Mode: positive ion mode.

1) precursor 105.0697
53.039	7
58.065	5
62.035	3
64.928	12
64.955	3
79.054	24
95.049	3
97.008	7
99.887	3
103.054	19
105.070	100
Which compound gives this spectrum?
Ion formula probably C8H9+. May be an in-source fragment. Retention 332 s.

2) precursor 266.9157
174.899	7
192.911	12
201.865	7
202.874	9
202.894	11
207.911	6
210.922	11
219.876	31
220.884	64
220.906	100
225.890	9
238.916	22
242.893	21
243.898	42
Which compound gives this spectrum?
Likely inorganic or metal-containing ion. Retention 719 s.

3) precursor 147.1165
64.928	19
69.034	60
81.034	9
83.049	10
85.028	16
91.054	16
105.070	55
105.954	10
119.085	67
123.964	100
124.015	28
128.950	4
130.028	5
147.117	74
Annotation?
Ion formula probably C11H15+. Some main peaks are unassigned, so the spectrum may be mixed. Retention 334 s.

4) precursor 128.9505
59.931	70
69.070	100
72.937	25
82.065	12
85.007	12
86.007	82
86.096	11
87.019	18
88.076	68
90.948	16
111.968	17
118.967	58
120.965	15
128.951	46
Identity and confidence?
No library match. No confident formula. Retention 542 s.

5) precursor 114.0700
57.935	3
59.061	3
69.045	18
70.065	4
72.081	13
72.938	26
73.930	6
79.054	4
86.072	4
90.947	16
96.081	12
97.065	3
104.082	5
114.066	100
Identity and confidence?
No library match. No confident formula. Retention 556 s.

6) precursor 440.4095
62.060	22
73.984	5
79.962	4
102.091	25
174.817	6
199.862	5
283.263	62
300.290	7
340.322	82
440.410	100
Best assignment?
Ion C27H54NO3+, likely [M+H]+ of C27H53NO3; structure open. Class: Fatty Acyls. Retention 432 s.
Ranked candidates for C27H53NO3 [M+H]+: CCCCCCCCCCCCCCCC(=O)OCCN1C(C)(C)CC(O)CC1(C)C (in silico) (20%); other (80%)
Peak assignments: 62.060 C2H8NO+; 102.091 C5H12NO+; 283.263 C18H35O2+; 300.290 C18H38NO2+; 440.410 C27H54NO3+ precursor

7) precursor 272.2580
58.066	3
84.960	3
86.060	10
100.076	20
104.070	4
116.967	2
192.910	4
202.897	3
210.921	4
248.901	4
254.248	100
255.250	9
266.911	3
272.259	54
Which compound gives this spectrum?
Ion C16H34NO2+, likely [M+H]+ of C16H33NO2; structure open. Retention 310 s.
Ranked candidates for C16H33NO2 [M+H]+: CCCCCCCCCCCCN1CCOC(O)C1 (in silico) (11%); other (89%)
Peak assignments: 86.060 C4H8NO+; 100.076 C5H10NO+; 104.070 C4H10NO2+; 254.248 C16H32NO+; 272.259 C16H34NO2+ precursor

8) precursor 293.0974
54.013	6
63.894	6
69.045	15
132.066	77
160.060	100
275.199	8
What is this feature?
Likely EDTA, O=C(O)CN(CCN(CC(=O)O)CC(=O)O)CC(=O)O (C10H16N2O8, [M+H]+). Class: Carboxylic acids and derivatives. Retention 321 s.
Ranked candidates for C10H16N2O8 [M+H]+: EDTA, O=C(O)CN(CCN(CC(=O)O)CC(=O)O)CC(=O)O (73%); O=CC(O)N(CCN(CC(=O)O)CC(=O)O)CC(=O)O (6%); O=COCN(CCN(CC(=O)O)CC(=O)O)CC(=O)O (5%); CC(=O)ON(CCN(CC(=O)O)CC(=O)O)CC(=O)O (5%); other (11%)
Peak assignments: 69.045 C3H5N2+; 132.066 C5H10NO3+; 160.060 C6H10NO4+ from *CCN(CC(=O)O)CC(=O)O

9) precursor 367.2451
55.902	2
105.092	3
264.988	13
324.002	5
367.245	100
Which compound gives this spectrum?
Ion formula probably C19H36NaO5+. Retention 363 s.

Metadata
Sample origin: Rattus norvegicus
MS platform: Q Exactive
Preparation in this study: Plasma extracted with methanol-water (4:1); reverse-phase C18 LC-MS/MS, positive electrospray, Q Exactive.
Material: blood plasma
Method: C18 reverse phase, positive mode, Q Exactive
Extract: methanol-water (4:1)
Time: day 60
Strain: Sprague-Dawley
Latitude and longitude as deposited: 40.10 N, 102.50 W
Light cycle: normal light-dark
Treatment: control diet
Project: ONR Primary - Rat - plasma
Keywords: GNPS, ONR, sleep, metabolomics
MassIVE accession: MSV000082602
